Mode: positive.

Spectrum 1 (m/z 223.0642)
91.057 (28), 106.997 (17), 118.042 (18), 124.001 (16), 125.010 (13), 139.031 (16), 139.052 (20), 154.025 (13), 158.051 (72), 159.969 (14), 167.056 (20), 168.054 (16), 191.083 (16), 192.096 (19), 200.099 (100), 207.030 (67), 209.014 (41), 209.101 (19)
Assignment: Likely siloxane background ion. A better scan would help confirm this. Eluted at 4.9 min.

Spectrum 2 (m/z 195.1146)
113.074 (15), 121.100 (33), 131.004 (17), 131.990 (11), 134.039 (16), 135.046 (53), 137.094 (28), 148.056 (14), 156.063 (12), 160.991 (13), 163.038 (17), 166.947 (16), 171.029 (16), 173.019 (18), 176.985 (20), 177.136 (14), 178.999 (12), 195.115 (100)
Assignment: Tentative composition C8H20O3P+. This spectrum alone may not be enough to confirm it. Some main peaks are unassigned, so the spectrum may be mixed. Eluted at 5.0 min.

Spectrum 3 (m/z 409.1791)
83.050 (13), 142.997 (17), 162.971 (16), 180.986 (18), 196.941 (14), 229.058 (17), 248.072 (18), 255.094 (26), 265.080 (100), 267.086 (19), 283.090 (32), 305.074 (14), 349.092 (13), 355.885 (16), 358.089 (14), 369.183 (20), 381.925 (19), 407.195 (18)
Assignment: Small ions: 142.997 C5H3O5+, 83.050 C5H7O+. Formula: undetermined. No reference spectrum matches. Eluted at 4.8 min.

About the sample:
Acquired on: maXis 4G
Study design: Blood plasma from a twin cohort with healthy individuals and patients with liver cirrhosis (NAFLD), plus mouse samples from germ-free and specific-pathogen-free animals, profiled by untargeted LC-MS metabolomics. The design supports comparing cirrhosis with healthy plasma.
Run details: run type: blank
Title: Nobel twin study blood plasma
